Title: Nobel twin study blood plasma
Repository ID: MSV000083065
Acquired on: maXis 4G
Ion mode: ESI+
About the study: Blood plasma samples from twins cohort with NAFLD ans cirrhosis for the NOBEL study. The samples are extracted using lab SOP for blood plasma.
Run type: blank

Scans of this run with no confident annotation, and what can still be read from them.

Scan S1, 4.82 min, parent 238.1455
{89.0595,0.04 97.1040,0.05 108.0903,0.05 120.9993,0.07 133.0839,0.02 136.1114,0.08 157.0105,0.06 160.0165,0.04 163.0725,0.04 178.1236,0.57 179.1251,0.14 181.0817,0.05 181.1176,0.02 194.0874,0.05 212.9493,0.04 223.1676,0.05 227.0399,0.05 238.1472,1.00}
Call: Mass differences fit C2H4O2 to 178.1236. Low-mass fragments fit 89.0595 C4H9O2+.

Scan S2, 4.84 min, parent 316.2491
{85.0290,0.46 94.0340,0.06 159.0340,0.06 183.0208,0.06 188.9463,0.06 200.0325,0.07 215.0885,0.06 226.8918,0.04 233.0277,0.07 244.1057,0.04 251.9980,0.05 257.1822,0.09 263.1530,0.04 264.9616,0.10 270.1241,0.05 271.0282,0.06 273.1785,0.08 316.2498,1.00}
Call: Composition C17H34NO4+; not identified further. A better scan would help confirm this.

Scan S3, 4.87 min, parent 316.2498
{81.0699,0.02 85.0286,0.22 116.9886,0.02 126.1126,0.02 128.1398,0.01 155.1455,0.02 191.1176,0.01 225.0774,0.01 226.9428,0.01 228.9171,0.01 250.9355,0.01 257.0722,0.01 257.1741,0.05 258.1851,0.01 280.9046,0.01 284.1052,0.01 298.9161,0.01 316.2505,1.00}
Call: Low-mass fragments fit 85.0286 C4H5O2+, 81.0699 C6H9+. Ranked ion formulas (unconfirmed): C17H34NO4+ (31% of fragment height).

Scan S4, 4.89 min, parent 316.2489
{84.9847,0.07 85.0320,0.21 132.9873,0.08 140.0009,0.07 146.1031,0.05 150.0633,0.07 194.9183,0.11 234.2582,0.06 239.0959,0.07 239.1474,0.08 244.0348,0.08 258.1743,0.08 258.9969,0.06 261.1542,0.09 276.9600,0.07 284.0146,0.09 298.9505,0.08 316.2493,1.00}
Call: Composition C17H34NO4+; not identified further. A better scan would help confirm this.

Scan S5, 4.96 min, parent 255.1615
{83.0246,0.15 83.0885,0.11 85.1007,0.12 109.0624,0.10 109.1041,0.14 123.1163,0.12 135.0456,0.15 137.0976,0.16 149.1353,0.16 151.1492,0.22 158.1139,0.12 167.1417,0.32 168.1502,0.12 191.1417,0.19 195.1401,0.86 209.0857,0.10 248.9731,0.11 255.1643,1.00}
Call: Mass differences fit C2H4O2 to 195.1401, C6H10O4 to 109.1041. Low-mass fragments fit 123.1163 C9H15+, 85.1007 C6H13+.

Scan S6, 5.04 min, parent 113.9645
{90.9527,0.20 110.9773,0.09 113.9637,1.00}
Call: Likely inorganic or metal-containing ion. A better scan would help confirm this.

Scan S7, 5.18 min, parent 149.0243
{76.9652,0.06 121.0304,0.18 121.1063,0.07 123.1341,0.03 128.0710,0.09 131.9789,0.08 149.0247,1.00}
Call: Mass differences fit CO to 121.0304.

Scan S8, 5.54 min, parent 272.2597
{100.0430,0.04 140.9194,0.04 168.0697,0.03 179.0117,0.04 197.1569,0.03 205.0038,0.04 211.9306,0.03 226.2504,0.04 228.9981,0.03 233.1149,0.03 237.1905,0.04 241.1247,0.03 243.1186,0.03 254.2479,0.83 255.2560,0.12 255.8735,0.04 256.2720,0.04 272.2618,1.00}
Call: Mass differences fit H2O to 254.2479. Ranked ion formulas (unconfirmed): C16H34NO2+ (35% of fragment height). If right, neutral C16H33NO2, [M+H]+.

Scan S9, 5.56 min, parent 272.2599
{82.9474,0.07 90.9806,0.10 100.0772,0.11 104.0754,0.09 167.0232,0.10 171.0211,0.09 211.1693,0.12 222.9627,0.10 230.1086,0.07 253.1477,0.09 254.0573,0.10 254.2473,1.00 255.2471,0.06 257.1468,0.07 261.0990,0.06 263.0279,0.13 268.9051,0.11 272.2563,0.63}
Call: Ranked ion formulas (unconfirmed): C16H34NO2+ (15% of fragment height).

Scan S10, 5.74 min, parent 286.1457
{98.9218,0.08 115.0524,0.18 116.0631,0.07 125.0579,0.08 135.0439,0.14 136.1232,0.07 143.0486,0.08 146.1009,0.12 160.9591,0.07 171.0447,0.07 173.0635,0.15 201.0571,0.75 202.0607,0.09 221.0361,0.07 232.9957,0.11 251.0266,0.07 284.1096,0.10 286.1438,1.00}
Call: Composition C17H20NO3+; not identified further. A better scan would help confirm this.

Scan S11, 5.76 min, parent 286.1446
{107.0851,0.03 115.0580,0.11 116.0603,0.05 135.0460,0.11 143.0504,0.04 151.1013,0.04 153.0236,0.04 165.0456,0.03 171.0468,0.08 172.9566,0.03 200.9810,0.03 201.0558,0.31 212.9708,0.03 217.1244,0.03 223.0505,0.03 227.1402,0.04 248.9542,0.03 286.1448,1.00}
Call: Composition C17H20NO3+; not identified further.

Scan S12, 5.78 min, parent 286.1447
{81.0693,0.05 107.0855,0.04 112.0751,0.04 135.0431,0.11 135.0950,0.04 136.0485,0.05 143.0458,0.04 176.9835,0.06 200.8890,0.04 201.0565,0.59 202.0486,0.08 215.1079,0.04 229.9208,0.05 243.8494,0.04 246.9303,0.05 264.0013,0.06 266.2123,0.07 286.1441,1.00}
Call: Composition C17H20NO3+; not identified further.

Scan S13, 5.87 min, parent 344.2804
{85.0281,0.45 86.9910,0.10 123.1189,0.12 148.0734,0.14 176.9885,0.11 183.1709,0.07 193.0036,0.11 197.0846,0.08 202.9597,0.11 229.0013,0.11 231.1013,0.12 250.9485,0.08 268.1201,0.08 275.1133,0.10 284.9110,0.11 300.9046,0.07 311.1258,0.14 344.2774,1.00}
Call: Tentative composition C19H38NO4+.

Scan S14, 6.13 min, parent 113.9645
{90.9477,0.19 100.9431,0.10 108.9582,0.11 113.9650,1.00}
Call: Reads as iron adduct ion (FeC2H4NO+).

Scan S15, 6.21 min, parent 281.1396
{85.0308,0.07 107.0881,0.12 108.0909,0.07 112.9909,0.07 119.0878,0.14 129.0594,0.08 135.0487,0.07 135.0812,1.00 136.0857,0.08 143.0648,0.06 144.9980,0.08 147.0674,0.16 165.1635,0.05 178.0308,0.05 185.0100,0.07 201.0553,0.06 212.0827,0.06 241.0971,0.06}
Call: Tentative composition C15H21O5+. A better scan would help confirm this.
Annotated peaks: 135.0812 C9H11O+; 165.1635 C12H21+; 201.0553 C12H9O3+ (loss of C3H12O2)

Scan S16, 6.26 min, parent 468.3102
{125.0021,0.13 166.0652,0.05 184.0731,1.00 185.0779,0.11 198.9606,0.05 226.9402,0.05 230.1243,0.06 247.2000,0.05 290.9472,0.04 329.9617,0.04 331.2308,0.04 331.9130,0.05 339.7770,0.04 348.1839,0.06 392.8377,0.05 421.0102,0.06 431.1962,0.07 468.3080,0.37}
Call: Tentative composition C22H47NO7P+. Likely class: Glycerophospholipids.
Annotated peaks: 166.0652 C12H8N+; 184.0731 C5H15NO4P+; 468.3080 C22H47NO7P+ (precursor)

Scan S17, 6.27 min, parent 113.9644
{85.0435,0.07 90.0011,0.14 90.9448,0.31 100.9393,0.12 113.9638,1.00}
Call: Reads as iron adduct ion (FeC2H4NO+). A better scan would help confirm this.

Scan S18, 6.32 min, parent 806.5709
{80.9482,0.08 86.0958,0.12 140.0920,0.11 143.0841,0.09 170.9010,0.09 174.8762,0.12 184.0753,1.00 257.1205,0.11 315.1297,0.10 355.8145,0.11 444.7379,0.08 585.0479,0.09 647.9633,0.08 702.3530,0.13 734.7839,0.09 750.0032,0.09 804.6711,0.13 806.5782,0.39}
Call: C46H81NO8P+; most likely C46H80NO8P as [M+H]+. No structure assigned. Likely class: Glycerophospholipids.
Annotated peaks: 86.0958 C5H12N+; 184.0753 C12H10NO+; 257.1205 C19H15N+•; 806.5782 C46H81NO8P+ (precursor)

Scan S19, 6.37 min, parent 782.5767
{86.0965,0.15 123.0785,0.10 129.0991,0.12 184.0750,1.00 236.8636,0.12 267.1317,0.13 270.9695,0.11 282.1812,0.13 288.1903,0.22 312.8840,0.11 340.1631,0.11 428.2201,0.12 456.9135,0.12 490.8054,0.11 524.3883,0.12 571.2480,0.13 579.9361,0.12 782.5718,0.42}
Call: Low-mass fragments fit 86.0965 C5H12N+.

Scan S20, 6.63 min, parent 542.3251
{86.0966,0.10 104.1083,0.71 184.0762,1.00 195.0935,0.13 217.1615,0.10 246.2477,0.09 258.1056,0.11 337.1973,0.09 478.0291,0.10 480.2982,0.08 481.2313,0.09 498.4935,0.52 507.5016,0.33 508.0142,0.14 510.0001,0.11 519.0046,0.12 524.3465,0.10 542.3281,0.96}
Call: Low-mass fragments fit 86.0966 C5H12N+.

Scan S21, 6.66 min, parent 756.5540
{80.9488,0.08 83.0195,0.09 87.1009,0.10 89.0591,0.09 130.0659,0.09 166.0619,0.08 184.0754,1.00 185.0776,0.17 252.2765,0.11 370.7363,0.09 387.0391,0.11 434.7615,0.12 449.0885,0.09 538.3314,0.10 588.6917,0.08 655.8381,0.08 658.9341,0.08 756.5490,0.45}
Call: Probably PC 34:3, C42H78NO8P, as [M+H]+.
Annotated peaks: 130.0659 C9H8N+; 166.0619 C5H13NO3P+; 184.0754 C12H10NO+; 756.5490 C42H79NO8P+ (precursor)

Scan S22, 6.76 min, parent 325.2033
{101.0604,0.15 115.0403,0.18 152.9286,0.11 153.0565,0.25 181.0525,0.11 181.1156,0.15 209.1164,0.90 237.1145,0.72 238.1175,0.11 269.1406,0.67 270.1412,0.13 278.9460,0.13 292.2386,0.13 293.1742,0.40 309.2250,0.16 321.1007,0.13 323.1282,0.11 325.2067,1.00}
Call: Mass differences fit C4H8 to 269.1406. Low-mass fragments fit 101.0604 C5H9O2+.

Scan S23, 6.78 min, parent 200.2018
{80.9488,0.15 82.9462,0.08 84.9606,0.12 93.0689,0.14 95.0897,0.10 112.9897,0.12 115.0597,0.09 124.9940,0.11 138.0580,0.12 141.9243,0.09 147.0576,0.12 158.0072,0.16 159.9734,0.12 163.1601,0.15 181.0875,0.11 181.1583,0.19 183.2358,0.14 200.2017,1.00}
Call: Tentative composition C12H26NO+. A better scan would help confirm this. Much of the strong signal is not assigned to this ion.

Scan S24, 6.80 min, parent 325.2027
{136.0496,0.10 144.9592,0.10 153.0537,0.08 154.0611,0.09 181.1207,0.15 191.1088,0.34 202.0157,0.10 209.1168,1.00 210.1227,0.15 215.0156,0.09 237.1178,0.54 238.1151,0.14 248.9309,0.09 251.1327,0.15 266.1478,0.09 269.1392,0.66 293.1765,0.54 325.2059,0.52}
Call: Mass differences fit CH4O to 293.1765, C4H8 to 269.1392.

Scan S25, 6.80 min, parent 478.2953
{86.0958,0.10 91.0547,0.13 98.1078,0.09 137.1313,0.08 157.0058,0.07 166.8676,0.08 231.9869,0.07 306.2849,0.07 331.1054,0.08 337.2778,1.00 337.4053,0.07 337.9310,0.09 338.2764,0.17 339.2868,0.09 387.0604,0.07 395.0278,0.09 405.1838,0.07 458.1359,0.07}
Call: Tentative composition C23H45NO7P+. A better scan would help confirm this. Much of the strong signal is not assigned to this ion.
